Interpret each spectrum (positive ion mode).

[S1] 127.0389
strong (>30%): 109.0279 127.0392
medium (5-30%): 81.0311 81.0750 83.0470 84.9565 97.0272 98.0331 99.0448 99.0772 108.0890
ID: The ion is C6H7O3+. This scan alone may not settle the call. Observed at 49 s.

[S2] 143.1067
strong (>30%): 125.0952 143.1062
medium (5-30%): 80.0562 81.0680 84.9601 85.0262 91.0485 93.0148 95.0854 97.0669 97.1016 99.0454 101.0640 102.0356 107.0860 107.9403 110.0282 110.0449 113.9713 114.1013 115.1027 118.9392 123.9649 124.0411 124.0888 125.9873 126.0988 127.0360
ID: The ion is C8H15O2+. Observed at 51 s.

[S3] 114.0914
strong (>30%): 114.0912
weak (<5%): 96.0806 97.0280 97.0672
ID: Likely formula C6H11NO ([M+H]+, ion C6H12NO+). Observed at 50 s.

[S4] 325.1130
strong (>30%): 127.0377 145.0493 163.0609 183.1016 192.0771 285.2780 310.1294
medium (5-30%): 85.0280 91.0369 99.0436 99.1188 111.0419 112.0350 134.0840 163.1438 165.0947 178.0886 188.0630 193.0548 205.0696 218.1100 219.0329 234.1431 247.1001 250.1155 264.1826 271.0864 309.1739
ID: Tentative composition C12H21O10+. Some main peaks are unassigned, so the spectrum may be mixed. Observed at 51 s.

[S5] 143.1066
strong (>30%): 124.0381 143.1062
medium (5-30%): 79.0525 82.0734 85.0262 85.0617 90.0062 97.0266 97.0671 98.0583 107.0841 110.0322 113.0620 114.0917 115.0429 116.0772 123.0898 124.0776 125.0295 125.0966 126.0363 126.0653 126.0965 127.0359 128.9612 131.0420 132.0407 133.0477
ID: The ion is C8H15O2+. Some main peaks are unassigned, so the spectrum may be mixed. Observed at 49 s.

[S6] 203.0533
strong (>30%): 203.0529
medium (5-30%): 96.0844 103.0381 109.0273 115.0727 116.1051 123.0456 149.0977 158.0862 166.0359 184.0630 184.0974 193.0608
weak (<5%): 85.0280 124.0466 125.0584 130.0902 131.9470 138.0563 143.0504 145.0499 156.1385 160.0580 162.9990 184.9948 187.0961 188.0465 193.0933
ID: Low-mass fragments fit 103.0381 C4H7O3+, 85.0280 C4H5O2+. Observed at 48 s.

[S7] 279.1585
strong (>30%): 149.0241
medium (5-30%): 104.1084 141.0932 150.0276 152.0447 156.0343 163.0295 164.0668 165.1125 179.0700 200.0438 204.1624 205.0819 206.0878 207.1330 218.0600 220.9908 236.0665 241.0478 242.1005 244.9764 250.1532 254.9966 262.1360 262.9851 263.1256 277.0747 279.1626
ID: Tentative composition C16H23O4+. Some main peaks are unassigned, so the spectrum may be mixed. Observed at 50 s.

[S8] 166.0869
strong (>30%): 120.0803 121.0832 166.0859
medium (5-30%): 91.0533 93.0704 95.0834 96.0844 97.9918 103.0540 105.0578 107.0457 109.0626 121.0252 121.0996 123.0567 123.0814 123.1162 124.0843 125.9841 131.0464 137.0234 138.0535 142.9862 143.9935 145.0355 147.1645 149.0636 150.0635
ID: Likely formula C9H11NO2 ([M+H]+, ion C9H12NO2+). Observed at 47 s.

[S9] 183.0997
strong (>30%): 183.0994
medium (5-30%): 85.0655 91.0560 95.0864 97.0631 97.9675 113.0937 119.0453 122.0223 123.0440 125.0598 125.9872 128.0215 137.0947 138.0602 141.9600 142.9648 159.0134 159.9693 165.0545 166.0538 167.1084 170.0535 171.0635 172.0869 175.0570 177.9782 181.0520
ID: Tentative composition C6H11N6O+. This scan alone may not settle the call. Observed at 48 s.

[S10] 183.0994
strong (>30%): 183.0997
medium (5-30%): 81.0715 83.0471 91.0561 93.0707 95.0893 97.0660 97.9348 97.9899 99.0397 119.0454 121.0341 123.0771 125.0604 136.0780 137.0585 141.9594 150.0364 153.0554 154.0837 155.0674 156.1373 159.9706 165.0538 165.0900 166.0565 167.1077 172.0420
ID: Tentative composition C8H16NaO3+. Observed at 51 s.

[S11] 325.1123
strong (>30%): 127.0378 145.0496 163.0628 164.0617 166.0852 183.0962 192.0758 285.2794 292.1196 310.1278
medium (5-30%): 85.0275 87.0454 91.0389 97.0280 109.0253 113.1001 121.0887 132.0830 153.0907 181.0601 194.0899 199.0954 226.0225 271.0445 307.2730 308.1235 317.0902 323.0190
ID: Tentative composition C12H21O10+. Some main peaks are unassigned, so the spectrum may be mixed. Observed at 50 s.

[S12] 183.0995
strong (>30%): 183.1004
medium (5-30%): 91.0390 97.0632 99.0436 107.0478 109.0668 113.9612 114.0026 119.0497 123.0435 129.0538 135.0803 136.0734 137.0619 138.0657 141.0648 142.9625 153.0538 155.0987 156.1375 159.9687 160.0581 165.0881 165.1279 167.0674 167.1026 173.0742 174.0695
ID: Neutral losses: H2O to 165.0881. Low-mass fragments fit 138.0657 C6H8N3O+, 91.0390 C3H7O3+. Observed at 50 s.

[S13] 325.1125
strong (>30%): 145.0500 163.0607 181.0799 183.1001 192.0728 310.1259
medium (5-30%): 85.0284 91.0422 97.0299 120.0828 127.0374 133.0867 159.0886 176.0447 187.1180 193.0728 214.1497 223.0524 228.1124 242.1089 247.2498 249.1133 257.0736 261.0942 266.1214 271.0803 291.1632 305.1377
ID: Tentative composition C12H21O10+. Some main peaks are unassigned, so the spectrum may be mixed. Observed at 48 s.

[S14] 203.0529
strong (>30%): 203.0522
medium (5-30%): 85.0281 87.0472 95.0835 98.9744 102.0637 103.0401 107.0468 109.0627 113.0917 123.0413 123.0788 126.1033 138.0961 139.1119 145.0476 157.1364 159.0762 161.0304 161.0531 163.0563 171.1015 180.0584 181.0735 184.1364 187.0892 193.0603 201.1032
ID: Tentative composition C6H12NaO6+. Observed at 50 s.

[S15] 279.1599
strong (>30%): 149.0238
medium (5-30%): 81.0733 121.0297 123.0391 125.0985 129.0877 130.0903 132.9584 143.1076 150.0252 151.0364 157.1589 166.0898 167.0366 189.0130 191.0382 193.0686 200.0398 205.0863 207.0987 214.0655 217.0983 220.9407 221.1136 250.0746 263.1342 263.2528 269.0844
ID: Likely formula C16H22O4 ([M+H]+, ion C16H23O4+). Class: Benzene and substituted derivatives. Observed at 52 s.
Structure candidates for C16H22O4 [M+H]+, most likely first: Dibutyl phthalate, CCCCOC(=O)c1ccccc1C(=O)OCCCC (9%); Diisobutyl phthalate, CC(C)COC(=O)c1ccccc1C(=O)OCC(C)C (4%); something else (87%)
Peaks: 205.0863 C12H13O3+ (C4H10O lost); 149.0238 C8H5O3+; 143.1076 C8H15O2+

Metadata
Listed for the study as a whole: Homo sapiens, environmental samples
Instrument: maXis
Study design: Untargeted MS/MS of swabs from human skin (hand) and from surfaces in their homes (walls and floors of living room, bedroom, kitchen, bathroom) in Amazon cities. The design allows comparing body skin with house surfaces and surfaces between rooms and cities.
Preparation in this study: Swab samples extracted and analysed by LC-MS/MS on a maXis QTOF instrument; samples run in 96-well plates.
Sample metadata: material: house floor surface
Data set: Amazon skin and environmental samples
Keywords: Amazon, skin, environment
